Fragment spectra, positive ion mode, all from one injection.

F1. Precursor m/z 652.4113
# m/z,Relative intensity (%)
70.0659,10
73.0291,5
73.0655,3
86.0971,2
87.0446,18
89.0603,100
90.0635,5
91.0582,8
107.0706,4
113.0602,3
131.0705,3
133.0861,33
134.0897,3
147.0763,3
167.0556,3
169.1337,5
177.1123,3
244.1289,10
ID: Low-mass fragments fit 89.0603 C4H9O2+, 87.0446 C4H7O2+, 70.0659 C4H8N+. Commonly read as 89.0603 (polyethylene glycol unit), though other structures fit. Observed at 4.3 min.

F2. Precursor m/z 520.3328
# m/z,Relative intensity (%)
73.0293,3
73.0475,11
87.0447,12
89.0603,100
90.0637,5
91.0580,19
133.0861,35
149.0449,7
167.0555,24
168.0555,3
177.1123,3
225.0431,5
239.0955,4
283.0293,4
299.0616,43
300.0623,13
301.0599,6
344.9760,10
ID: Low-mass fragments fit 133.0861 C6H13O3+, 89.0603 C4H9O2+, 87.0447 C4H7O2+. Commonly read as 133.0861 (polyethylene glycol unit), 89.0603 (polyethylene glycol unit), though other structures fit. Observed at 4.3 min.

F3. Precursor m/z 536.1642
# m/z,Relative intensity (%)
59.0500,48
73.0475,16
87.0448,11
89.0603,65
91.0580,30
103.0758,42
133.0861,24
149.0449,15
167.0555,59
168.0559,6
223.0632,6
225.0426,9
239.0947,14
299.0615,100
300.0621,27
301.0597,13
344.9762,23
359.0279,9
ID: Low-mass fragments fit 133.0861 C6H13O3+, 103.0758 C5H11O2+, 89.0603 C4H9O2+, 87.0448 C4H7O2+, 59.0500 C3H7O+. Commonly read as 133.0861 (polyethylene glycol unit), 89.0603 (polyethylene glycol unit), though other structures fit. Observed at 4.3 min.

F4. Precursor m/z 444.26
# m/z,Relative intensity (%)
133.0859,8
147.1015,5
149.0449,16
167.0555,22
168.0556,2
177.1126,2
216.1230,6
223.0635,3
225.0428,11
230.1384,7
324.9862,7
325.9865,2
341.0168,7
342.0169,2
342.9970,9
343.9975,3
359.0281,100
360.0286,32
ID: Reads as siloxane background ion. Estimated probability 0.95. Observed at 4.3 min.

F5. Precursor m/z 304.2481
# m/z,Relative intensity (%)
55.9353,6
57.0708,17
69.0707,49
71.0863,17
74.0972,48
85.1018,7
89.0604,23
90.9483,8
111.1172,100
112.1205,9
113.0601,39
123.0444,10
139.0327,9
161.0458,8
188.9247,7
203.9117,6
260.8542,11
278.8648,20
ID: Low-mass fragments fit 111.1172 C8H15+, 89.0604 C4H9O2+, 85.1018 C6H13+, 74.0972 C4H12N+, 71.0863 C5H11+, 69.0707 C5H9+. Commonly read as 89.0604 (polyethylene glycol unit), though other structures fit. Observed at 4.3 min.

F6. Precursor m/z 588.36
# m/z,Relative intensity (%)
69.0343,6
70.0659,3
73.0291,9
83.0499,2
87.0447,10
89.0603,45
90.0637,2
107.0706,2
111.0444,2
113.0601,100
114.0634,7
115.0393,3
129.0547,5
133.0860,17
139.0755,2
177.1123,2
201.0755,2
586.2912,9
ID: Low-mass fragments fit 113.0601 C6H9O2+, 89.0603 C4H9O2+, 87.0447 C4H7O2+, 73.0291 C3H5O2+, 69.0343 C4H5O+. Commonly read as 89.0603 (polyethylene glycol unit), though other structures fit. Observed at 4.3 min.

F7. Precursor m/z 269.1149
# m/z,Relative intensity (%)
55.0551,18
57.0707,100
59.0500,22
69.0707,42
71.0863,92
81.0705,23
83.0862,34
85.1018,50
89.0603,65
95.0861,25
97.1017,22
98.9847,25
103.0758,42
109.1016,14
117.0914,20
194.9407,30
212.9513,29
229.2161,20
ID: Low-mass fragments fit 117.0914 C6H13O2+, 109.1016 C8H13+, 103.0758 C5H11O2+, 97.1017 C7H13+, 95.0861 C7H11+, 89.0603 C4H9O2+, 85.1018 C6H13+, 83.0862 C6H11+, 81.0705 C6H9+, 71.0863 C5H11+, 69.0707 C5H9+. Commonly read as 89.0603 (polyethylene glycol unit), though other structures fit. Observed at 4.3 min.

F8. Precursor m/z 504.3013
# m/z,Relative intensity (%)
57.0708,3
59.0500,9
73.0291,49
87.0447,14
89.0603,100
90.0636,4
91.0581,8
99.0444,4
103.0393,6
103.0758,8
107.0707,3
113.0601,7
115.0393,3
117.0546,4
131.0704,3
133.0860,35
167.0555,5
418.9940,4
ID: Low-mass fragments fit 113.0601 C6H9O2+, 103.0758 C5H11O2+, 103.0393 C4H7O3+, 89.0603 C4H9O2+, 87.0447 C4H7O2+, 73.0291 C3H5O2+, 59.0500 C3H7O+. Commonly read as 89.0603 (polyethylene glycol unit), though other structures fit. Observed at 4.3 min.

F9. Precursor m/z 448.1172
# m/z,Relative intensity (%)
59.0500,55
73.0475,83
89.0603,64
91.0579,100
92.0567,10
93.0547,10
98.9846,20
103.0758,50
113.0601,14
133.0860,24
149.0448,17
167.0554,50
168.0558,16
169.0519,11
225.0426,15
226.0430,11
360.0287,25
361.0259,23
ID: Low-mass fragments fit 168.0558 C10H6N3+, 113.0601 C6H9O2+, 103.0758 C5H11O2+, 93.0547 C3H9O3+, 89.0603 C4H9O2+, 59.0500 C3H7O+. Commonly read as 89.0603 (polyethylene glycol unit), though other structures fit. Observed at 4.4 min.

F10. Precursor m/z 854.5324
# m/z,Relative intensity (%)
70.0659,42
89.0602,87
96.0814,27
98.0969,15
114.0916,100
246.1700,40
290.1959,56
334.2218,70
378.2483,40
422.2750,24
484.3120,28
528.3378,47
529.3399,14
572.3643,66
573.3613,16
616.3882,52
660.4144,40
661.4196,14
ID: Low-mass fragments fit 114.0916 C6H12NO+, 98.0969 C6H12N+, 96.0814 C6H10N+, 89.0602 C4H9O2+, 70.0659 C4H8N+. Commonly read as 89.0602 (polyethylene glycol unit), 70.0659 (proline immonium), though other structures fit. Observed at 4.4 min.

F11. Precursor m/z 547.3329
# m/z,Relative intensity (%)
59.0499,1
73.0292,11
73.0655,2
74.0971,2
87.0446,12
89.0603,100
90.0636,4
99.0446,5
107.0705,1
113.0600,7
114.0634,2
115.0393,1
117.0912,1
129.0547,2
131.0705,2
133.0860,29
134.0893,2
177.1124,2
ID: Low-mass fragments fit 113.0600 C6H9O2+, 99.0446 C5H7O2+, 89.0603 C4H9O2+, 87.0446 C4H7O2+, 73.0292 C3H5O2+. Commonly read as 89.0603 (polyethylene glycol unit), though other structures fit. Observed at 4.4 min.

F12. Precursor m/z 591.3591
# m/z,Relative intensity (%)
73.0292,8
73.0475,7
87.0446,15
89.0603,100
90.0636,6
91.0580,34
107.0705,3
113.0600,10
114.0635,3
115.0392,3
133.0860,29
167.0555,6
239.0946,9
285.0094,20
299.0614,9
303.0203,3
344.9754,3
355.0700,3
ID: Low-mass fragments fit 113.0600 C6H9O2+, 89.0603 C4H9O2+, 87.0446 C4H7O2+, 73.0292 C3H5O2+. Commonly read as 89.0603 (polyethylene glycol unit), though other structures fit. Observed at 4.4 min.

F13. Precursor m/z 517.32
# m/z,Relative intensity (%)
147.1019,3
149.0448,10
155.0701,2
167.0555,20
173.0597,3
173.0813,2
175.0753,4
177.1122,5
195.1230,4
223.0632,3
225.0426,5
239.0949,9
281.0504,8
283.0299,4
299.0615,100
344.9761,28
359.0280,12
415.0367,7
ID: Reads as siloxane background ion. Estimated probability 0.95. Observed at 4.4 min.

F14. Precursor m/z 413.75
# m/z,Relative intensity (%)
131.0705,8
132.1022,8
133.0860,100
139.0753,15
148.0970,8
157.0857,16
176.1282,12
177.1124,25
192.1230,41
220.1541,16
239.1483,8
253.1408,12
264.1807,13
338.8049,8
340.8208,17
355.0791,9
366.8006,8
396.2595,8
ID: Low-mass fragments fit 148.0970 C6H14NO3+, 132.1022 C6H14NO2+, 131.0705 C6H11O3+. Observed at 4.5 min.

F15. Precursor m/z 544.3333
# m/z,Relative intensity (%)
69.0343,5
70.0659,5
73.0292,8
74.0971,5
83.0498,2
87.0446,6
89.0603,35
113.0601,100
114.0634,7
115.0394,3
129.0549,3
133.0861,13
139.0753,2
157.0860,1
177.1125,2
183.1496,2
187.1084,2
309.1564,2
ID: Low-mass fragments fit 133.0861 C6H13O3+, 113.0601 C6H9O2+, 89.0603 C4H9O2+, 87.0446 C4H7O2+, 73.0292 C3H5O2+, 70.0659 C4H8N+. Commonly read as 89.0603 (polyethylene glycol unit), though other structures fit. Observed at 4.5 min.

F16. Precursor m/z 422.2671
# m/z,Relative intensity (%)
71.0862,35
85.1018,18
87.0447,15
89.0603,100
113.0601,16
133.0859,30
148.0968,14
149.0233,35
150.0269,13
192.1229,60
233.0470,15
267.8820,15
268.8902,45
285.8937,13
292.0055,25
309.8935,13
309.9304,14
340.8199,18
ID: Low-mass fragments fit 148.0968 C6H14NO3+, 113.0601 C6H9O2+, 89.0603 C4H9O2+, 87.0447 C4H7O2+, 85.1018 C6H13+, 71.0862 C5H11+. Commonly read as 89.0603 (polyethylene glycol unit), though other structures fit. Observed at 4.5 min.

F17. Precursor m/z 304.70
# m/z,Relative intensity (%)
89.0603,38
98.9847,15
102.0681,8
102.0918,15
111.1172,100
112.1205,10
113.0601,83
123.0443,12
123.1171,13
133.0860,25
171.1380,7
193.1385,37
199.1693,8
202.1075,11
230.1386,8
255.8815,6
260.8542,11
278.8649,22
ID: Low-mass fragments fit 102.0918 C5H12NO+, 89.0603 C4H9O2+. Commonly read as 89.0603 (polyethylene glycol unit), though other structures fit. Observed at 4.5 min.

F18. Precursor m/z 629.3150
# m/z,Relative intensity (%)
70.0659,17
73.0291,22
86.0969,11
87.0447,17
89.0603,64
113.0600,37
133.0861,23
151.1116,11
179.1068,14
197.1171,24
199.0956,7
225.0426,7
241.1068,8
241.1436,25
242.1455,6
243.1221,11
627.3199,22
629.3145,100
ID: Low-mass fragments fit 133.0861 C6H13O3+, 113.0600 C6H9O2+, 89.0603 C4H9O2+, 87.0447 C4H7O2+, 86.0969 C5H12N+, 73.0291 C3H5O2+, 70.0659 C4H8N+. Commonly read as 133.0861 (polyethylene glycol unit), 89.0603 (polyethylene glycol unit), 86.0969 (leucine or isoleucine immonium), though other structures fit. Observed at 4.5 min.

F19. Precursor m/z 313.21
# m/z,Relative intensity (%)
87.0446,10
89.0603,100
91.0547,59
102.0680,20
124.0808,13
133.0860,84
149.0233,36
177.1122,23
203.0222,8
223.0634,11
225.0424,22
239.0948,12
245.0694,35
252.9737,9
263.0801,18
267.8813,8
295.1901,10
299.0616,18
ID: Low-mass fragments fit 91.0547 C7H7+, 89.0603 C4H9O2+, 87.0446 C4H7O2+. Commonly read as 91.0547 (benzyl or tropylium), 89.0603 (polyethylene glycol unit), though other structures fit. Observed at 4.5 min.

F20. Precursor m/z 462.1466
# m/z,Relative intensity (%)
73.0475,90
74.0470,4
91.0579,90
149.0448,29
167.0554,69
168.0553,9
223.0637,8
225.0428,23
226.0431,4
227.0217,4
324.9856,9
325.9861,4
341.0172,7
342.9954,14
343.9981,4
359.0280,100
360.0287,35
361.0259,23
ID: Reads as siloxane background ion. Estimated probability 0.95. Observed at 4.5 min.

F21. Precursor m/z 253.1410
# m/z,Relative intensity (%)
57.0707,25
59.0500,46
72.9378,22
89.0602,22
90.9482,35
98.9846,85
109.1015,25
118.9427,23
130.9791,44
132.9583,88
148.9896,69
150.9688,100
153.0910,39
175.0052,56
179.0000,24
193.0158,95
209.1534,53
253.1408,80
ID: Low-mass fragments fit 109.1015 C8H13+, 89.0602 C4H9O2+, 59.0500 C3H7O+. Commonly read as 89.0602 (polyethylene glycol unit), though other structures fit. Observed at 4.5 min.

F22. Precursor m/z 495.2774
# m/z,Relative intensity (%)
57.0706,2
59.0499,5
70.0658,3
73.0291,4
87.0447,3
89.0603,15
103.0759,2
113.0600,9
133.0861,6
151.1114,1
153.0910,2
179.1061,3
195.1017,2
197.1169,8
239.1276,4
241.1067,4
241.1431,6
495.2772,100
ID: Low-mass fragments fit 133.0861 C6H13O3+, 113.0600 C6H9O2+, 103.0759 C5H11O2+, 89.0603 C4H9O2+, 87.0447 C4H7O2+, 73.0291 C3H5O2+, 70.0658 C4H8N+, 59.0499 C3H7O+, 57.0706 C4H9+. Commonly read as 133.0861 (polyethylene glycol unit), 89.0603 (polyethylene glycol unit), 70.0658 (proline immonium), though other structures fit. Observed at 4.5 min.

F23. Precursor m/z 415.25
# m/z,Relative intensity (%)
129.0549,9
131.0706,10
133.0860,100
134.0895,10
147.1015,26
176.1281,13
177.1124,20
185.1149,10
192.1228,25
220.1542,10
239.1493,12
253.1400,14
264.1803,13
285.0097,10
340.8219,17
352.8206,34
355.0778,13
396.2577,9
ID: Low-mass fragments fit 131.0706 C6H11O3+, 129.0549 C6H9O3+. Observed at 4.5 min.

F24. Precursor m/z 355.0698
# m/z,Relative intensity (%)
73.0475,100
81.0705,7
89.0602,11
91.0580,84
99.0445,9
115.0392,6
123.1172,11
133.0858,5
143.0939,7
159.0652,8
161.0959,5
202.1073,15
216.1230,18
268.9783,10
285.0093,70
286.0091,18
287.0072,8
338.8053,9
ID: Reads as siloxane background ion. Estimated probability 0.95. Observed at 4.5 min.

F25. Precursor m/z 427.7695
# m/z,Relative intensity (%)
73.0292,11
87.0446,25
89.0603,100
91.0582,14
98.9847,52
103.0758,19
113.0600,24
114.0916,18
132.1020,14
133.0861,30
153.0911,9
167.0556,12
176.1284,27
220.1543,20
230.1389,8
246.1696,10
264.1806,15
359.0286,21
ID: Low-mass fragments fit 114.0916 C6H12NO+, 113.0600 C6H9O2+, 103.0758 C5H11O2+, 89.0603 C4H9O2+, 87.0446 C4H7O2+, 73.0292 C3H5O2+. Commonly read as 89.0603 (polyethylene glycol unit), though other structures fit. Observed at 4.5 min.

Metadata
Species: Theonella swinhoei
MS platform: Q Exactive
Preparation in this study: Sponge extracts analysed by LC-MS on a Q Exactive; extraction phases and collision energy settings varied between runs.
Title: Theonella swinhoei (white chemotype)
